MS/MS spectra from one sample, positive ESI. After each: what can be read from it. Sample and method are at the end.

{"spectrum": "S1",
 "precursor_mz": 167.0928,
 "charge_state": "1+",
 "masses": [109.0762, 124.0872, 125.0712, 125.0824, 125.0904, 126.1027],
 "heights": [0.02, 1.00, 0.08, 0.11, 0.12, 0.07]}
Ion C7H11N4O+, likely [M+H]+ of C7H10N4O; structure open. Retention 8.2 min.
Peak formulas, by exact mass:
  124.0872: C6H10N3+ loss of HNCO
  125.0712: C6H9N2O+ loss of CH2N2
  125.0824: C5H9N4+ loss of C2H2O
Ranked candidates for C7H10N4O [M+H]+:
  N-(2-amino-6-methylpyrimidin-4-yl)acetamide, CC(=O)Nc1cc(C)nc(N)n1 (0.06)
  CC(=O)Nc1nnc(C)c(C)n1 (in silico) (0.05)
  none of these (0.89)

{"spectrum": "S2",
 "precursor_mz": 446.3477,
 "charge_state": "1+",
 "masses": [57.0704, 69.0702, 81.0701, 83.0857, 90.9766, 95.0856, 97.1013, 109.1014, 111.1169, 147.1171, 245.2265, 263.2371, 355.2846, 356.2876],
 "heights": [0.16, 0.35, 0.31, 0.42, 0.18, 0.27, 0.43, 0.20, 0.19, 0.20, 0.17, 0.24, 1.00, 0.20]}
Best ion formula, uncertain: C24H48NO6+. Retention 6.6 min.
Peak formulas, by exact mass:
  57.0704: C4H9+
  69.0702: C5H9+
  81.0701: C6H9+
  83.0857: C6H11+
  95.0856: C7H11+
  97.1013: C7H13+
  109.1014: C8H13+
  111.1169: C8H15+
  147.1171: C11H15+
  245.2265: C18H29+
  355.2846: C21H39O4+ loss of C3H9NO2
Ranked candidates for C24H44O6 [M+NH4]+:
  Sorbitan monooleate, CCCCCCCCC=CCCCCCCCC(=O)OCC(O)C1OCC(O)C1O (0.25)
  Stearolac, CCCCCCCCCCCCCCCCCC(=O)OC(C)C(=O)OC(C)C(=O)O (0.08)
  none of these (0.67)

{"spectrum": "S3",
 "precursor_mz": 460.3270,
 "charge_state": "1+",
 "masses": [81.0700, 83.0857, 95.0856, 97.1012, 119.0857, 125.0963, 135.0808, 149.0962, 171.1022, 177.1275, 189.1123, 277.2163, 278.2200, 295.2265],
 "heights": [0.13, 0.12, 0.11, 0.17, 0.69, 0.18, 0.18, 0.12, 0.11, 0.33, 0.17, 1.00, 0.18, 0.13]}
Small ions: 171.1022 C9H15O3+, 149.0962 C10H13O+, 135.0808 C9H11O+, 125.0963 C8H13O+, 119.0857 C9H11+, 97.1012 C7H13+, 95.0856 C7H11+, 83.0857 C6H11+, 81.0700 C6H9+. Formula: undetermined. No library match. Retention 5.4 min.

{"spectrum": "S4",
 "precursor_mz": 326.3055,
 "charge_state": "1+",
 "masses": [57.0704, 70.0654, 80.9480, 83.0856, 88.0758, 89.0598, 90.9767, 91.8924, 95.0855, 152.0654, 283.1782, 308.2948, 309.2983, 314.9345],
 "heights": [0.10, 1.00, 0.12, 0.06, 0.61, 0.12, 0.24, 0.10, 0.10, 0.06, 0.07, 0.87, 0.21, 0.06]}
Ion C20H40NO2+, likely [M+H]+ of C20H39NO2; structure open. Retention 6.7 min.
Peak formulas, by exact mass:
  57.0704: C4H9+
  70.0654: C4H8N+
  83.0856: C6H11+
  88.0758: C4H10NO+
  95.0855: C7H11+
  308.2948: C20H38NO+ loss of H2O
Ranked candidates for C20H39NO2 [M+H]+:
  N-(4-oxobutyl)hexadecanamide, CCCCCCCCCCCCCCCC(=O)NCCCC=O (0.21)
  none of these (0.79)

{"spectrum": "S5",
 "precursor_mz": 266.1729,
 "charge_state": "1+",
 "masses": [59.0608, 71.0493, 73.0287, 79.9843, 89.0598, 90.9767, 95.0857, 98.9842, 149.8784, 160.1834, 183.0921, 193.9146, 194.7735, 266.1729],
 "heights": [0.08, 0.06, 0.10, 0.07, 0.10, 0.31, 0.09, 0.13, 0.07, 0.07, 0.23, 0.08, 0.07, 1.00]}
Composition C13H25NNaO3+; not identified further. This ion alone may not settle the call. Retention 7.0 min.

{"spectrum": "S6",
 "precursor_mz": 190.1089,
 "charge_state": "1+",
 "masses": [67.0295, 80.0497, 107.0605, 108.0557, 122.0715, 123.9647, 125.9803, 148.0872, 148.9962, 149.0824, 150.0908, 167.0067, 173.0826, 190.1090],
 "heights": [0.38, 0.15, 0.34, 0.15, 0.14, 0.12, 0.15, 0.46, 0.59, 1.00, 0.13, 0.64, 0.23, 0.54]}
Composition C9H12N5+; not identified further. A better scan would help confirm this. Retention 8.2 min.
Peak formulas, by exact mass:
  67.0295: C3H3N2+
  80.0497: C5H6N+
  107.0605: C6H7N2+ loss of C3H5N3
  108.0557: C5H6N3+ loss of C4H6N2
  122.0715: C6H8N3+ loss of C3H4N2
  148.0872: C8H10N3+ loss of CH2N2
  149.0824: C7H9N4+ loss of C2H3N
  150.0908: C7H10N4+•
  173.0826: C9H9N4+ loss of NH3
  190.1090: precursor

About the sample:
Organism: Homo sapiens
Instrument: Q Exactive
Study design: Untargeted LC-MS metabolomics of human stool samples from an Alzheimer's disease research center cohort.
Run details: material: stool
Study: U19 Stanford ADRC Samples
